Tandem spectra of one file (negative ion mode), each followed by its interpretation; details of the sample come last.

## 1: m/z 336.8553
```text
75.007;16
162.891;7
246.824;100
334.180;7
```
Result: Likely inorganic or metal-containing ion. RT = 19.9 min Collision energy 21.5.

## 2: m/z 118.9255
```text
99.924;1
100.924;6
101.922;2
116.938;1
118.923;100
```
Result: Likely inorganic or metal-containing ion. The spectrum may be mixed. RT = 20.0 min Collision energy 21.5.

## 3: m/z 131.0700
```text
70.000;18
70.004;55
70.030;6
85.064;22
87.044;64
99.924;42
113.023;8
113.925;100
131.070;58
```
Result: Unknown. The spectrum may be mixed. RT = 20.0 min Collision energy 21.5.

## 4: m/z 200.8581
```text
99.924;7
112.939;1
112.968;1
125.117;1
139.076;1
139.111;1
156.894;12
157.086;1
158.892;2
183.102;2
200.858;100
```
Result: Likely inorganic or metal-containing ion. RT = 20.0 min Collision energy 21.5.

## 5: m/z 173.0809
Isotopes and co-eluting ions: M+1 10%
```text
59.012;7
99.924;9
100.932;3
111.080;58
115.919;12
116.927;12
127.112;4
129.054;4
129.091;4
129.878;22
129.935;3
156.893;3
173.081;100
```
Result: Likely inorganic or metal-containing ion. This scan alone may not settle the call. RT = 20.0 min Collision energy 21.5.

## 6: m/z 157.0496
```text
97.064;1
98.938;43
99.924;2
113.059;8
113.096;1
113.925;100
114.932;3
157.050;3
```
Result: Likely inorganic or metal-containing ion. The spectrum may be mixed. RT = 19.9 min Collision energy 21.5.

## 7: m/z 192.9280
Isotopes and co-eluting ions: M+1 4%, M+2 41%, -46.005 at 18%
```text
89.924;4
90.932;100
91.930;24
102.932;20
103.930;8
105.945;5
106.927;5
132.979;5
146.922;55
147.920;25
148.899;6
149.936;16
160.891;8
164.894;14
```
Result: Likely inorganic or metal-containing ion. RT = 20.0 min Collision energy 21.5.

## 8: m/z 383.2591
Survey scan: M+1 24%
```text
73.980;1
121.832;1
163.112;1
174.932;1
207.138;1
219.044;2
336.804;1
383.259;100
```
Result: Ion formula C25H35O3-; adduct and structure open. This scan alone may not settle the call. RT = 20.0 min Collision energy 21.5.

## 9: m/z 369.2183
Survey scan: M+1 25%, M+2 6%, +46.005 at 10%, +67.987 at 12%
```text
57.018;10
233.166;63 = C14H21N2O-
295.181;100 = C19H23N2O- (loss of C3H6O2)
321.916;10
```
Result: Ion formula probably C22H29N2O3-. RT = 19.9 min Collision energy 21.5.

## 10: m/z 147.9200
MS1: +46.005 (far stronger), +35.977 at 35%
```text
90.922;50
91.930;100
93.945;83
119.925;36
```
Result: Likely inorganic or metal-containing ion. RT = 19.9 min Collision energy 21.5.

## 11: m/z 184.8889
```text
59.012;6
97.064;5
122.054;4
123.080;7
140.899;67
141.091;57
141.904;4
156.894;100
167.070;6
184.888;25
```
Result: Precursor loses CO to 156.894, CO2 to 140.899. The spectrum may be mixed. RT = 19.9 min Collision energy 21.5.

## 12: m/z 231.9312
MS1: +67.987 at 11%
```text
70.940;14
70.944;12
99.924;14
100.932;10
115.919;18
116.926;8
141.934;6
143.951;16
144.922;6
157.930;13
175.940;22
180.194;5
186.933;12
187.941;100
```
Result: Likely inorganic or metal-containing ion. RT = 19.9 min Collision energy 21.5.

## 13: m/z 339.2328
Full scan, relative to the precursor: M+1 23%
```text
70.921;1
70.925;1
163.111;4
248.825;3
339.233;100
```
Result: Ion formula probably C23H31O2-. RT = 20.0 min Collision energy 21.5.

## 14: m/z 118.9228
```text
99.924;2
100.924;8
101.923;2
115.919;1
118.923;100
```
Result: Likely inorganic or metal-containing ion. The spectrum may be mixed. RT = 20.0 min Collision energy 21.5.

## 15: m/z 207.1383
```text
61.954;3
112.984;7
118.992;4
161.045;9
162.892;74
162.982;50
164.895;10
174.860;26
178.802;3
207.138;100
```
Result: Likely inorganic or metal-containing ion. The spectrum may be mixed. RT = 19.9 min Collision energy 21.5.

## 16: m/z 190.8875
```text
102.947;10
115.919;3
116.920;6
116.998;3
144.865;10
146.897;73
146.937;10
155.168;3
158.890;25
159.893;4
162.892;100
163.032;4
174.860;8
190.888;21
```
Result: Likely inorganic or metal-containing ion. RT = 19.9 min Collision energy 21.5.

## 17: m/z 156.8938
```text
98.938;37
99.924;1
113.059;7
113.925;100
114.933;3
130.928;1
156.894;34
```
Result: Likely inorganic or metal-containing ion. The spectrum may be mixed. RT = 19.9 min Collision energy 21.5.

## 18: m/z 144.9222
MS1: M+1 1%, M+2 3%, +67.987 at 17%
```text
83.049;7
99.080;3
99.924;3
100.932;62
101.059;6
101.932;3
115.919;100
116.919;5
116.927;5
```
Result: Likely inorganic or metal-containing ion. RT = 19.9 min Collision energy 21.5.

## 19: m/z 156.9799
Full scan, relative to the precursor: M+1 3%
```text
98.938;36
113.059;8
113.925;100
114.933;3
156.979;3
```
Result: Likely inorganic or metal-containing ion. RT = 19.9 min Collision energy 21.5.

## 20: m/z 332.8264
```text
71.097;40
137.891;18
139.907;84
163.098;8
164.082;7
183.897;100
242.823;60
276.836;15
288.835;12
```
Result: Likely inorganic or metal-containing ion. RT = 19.9 min Collision energy 21.5.

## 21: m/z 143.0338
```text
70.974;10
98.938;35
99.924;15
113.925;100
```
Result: Likely inorganic or metal-containing ion. The spectrum may be mixed. RT = 19.9 min Collision energy 21.5.

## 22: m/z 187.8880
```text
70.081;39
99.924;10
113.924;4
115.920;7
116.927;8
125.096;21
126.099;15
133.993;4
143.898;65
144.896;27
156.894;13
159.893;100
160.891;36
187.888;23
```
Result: Likely inorganic or metal-containing ion. RT = 19.9 min Collision energy 21.5.

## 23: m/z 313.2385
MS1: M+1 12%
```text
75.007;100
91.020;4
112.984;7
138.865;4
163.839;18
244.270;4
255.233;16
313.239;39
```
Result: Ion C18H33O4-, likely [M-H]- of C18H34O4; structure open. Some main peaks are unassigned, so the spectrum may be mixed. RT = 20.0 min Collision energy 21.5.

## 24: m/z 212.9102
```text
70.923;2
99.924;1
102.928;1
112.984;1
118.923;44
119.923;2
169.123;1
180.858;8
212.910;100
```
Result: Likely inorganic or metal-containing ion. RT = 19.9 min Collision energy 21.5.

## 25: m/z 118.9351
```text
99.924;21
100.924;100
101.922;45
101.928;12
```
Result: Likely inorganic or metal-containing ion. This scan alone may not settle the call. The spectrum may be mixed. RT = 19.9 min Collision energy 21.5.

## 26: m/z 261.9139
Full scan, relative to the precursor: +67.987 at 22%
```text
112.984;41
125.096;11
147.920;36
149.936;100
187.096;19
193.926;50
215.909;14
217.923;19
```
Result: Likely inorganic or metal-containing ion. RT = 20.0 min Collision energy 21.5.

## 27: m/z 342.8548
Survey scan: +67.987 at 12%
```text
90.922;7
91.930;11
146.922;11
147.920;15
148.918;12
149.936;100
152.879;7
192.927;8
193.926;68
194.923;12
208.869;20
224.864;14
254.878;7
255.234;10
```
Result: Likely inorganic or metal-containing ion. RT = 19.9 min Collision energy 21.5.

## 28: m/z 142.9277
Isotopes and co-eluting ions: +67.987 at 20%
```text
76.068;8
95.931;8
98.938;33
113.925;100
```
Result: Likely inorganic or metal-containing ion. RT = 19.9 min Collision energy 21.5.

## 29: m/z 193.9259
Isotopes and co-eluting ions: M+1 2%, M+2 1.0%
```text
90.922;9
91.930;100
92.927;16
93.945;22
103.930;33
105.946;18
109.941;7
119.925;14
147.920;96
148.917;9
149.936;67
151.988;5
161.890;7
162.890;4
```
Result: Likely inorganic or metal-containing ion. RT = 20.0 min Collision energy 21.5.

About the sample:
Sample origin: Solanum lycopersicum
Instrument: Thermo Q Exactive Plus Orbitrap
Strain: Moneymaker
Method: C30 reversed phase, negative mode
Material: roots
Extract: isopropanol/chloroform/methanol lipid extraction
Treatment: hypoxia (48 h waterlogging)
Sample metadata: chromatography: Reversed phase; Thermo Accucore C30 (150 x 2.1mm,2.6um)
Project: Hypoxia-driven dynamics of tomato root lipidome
